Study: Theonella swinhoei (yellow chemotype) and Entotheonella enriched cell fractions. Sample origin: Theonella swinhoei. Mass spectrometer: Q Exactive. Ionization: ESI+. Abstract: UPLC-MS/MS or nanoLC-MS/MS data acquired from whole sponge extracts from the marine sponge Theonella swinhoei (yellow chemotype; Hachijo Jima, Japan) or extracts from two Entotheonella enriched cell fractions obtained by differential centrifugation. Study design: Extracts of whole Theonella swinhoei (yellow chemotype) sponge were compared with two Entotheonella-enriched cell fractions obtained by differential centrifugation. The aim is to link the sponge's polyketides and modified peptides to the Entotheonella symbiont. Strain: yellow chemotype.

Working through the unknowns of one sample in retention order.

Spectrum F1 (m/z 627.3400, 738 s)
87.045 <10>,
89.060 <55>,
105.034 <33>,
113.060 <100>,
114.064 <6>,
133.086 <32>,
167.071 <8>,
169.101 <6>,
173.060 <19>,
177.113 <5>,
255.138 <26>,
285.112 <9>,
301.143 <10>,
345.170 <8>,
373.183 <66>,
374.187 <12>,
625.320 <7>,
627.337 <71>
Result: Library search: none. No confident formula. By mass alone: 169.101 C13H13+, 89.060 C4H9O2+, 87.045 C4H7O2+.

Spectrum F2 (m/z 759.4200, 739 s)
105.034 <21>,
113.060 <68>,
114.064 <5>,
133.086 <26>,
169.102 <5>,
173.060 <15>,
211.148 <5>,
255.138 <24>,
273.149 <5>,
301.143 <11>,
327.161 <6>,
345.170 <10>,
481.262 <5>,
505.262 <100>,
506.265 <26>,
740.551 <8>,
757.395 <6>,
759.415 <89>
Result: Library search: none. No confident formula. By mass alone: 169.102 C13H13+, 113.060 C6H9O2+.

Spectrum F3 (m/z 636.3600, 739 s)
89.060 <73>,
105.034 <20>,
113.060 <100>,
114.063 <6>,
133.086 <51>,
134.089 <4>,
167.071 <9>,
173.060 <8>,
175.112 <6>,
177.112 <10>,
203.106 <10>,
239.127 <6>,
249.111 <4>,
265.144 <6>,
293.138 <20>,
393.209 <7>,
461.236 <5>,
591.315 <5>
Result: Tentative composition C30H54NO13+. The call may need more than this one scan. Estimated probability 0.57.

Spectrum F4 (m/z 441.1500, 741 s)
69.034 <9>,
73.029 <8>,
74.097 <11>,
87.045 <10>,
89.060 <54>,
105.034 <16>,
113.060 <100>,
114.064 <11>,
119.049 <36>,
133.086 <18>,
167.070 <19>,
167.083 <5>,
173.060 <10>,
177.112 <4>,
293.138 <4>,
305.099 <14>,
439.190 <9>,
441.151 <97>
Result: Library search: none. No confident formula. By mass alone: 89.060 C4H9O2+, 87.045 C4H7O2+, 74.097 C4H12N+.

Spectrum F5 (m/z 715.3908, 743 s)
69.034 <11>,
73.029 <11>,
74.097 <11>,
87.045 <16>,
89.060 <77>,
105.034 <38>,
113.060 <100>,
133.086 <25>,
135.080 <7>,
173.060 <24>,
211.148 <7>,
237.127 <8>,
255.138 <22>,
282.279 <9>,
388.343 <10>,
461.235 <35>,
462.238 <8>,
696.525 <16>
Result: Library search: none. No confident formula. By mass alone: 89.060 C4H9O2+, 87.045 C4H7O2+, 74.097 C4H12N+.

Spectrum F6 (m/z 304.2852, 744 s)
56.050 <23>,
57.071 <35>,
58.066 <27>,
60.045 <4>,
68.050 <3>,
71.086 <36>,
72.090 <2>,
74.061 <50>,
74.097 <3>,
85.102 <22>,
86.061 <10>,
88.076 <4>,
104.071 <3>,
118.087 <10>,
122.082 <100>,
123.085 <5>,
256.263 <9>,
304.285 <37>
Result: Fragment formulas: 122.082 C4H12NO3+, 74.061 C3H8NO+, 71.086 C5H11+, 57.071 C4H9+. Ion C17H38NO3+, likely [M+H]+ of C17H37NO3; structure open. Estimated probability 0.81.
Possible structures for C17H37NO3 [M+H]+ (probability): N,N-bis(2-hydroxyethyl)tridecan-1-amine oxide, CCCCCCCCCCCCC[N+]([O-])(CCO)CCO 0.51; CCCCCCCCCCCC(C)[N+]([O-])(CCO)CCO (in silico) 0.03; none of these 0.46

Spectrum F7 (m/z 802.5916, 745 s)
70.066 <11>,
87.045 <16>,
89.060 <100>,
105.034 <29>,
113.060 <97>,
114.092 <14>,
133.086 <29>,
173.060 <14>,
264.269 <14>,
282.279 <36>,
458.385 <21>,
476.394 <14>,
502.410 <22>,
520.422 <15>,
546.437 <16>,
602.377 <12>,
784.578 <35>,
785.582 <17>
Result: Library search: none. No confident formula. By mass alone: 113.060 C6H9O2+, 89.060 C4H9O2+, 87.045 C4H7O2+.

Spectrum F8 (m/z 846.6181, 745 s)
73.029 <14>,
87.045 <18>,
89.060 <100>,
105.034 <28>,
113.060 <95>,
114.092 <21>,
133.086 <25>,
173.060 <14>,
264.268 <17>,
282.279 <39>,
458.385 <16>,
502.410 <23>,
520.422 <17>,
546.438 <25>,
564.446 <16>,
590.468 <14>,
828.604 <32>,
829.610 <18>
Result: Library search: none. No confident formula. By mass alone: 113.060 C6H9O2+, 89.060 C4H9O2+, 87.045 C4H7O2+.

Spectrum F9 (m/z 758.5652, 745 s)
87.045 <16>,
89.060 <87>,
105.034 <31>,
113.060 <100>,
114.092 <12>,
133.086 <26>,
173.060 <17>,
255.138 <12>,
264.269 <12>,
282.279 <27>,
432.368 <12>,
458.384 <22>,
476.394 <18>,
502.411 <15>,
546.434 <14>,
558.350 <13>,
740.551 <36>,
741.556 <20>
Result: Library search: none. No confident formula. By mass alone: 113.060 C6H9O2+, 89.060 C4H9O2+, 87.045 C4H7O2+.

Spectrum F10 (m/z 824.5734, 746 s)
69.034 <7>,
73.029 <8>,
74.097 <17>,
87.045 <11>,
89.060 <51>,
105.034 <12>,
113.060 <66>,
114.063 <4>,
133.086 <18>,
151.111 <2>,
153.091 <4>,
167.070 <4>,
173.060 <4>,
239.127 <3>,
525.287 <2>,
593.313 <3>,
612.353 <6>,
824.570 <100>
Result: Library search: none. No confident formula. By mass alone: 89.060 C4H9O2+, 87.045 C4H7O2+, 74.097 C4H12N+.

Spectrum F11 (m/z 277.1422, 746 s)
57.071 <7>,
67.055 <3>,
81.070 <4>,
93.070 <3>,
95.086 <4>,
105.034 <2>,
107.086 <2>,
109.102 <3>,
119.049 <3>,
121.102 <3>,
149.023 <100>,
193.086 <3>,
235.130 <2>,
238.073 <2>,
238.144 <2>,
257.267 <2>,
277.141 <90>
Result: Tentative composition C14H22NaO4+. This ion alone may not settle the call.

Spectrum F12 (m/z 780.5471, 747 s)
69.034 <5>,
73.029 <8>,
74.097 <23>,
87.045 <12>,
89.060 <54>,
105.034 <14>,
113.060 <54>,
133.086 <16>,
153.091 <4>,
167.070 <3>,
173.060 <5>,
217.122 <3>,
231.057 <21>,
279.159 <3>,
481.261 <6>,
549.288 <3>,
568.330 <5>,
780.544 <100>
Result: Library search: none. No confident formula. By mass alone: 113.060 C6H9O2+, 89.060 C4H9O2+, 74.097 C4H12N+.

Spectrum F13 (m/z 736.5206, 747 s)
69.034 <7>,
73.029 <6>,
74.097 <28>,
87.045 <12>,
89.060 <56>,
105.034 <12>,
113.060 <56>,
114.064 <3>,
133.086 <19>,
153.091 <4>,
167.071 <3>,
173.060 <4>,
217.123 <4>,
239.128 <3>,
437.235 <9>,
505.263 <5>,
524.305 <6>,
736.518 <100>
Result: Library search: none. No confident formula. By mass alone: 113.060 C6H9O2+, 89.060 C4H9O2+, 74.097 C4H12N+.

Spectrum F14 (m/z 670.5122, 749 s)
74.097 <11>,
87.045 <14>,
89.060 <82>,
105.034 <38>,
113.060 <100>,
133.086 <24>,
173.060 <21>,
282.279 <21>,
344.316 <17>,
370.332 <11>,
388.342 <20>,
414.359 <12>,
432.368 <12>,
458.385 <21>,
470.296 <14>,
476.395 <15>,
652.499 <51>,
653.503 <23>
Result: Tentative composition C34H72NO11+. The call may need more than this one scan. Estimated probability 0.52.

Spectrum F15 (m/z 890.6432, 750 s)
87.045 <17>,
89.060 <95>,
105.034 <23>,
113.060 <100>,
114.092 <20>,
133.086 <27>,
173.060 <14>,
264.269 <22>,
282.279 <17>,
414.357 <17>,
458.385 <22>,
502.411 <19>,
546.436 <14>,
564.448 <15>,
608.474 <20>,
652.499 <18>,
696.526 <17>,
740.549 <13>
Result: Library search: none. No confident formula. By mass alone: 113.060 C6H9O2+, 89.060 C4H9O2+, 87.045 C4H7O2+.
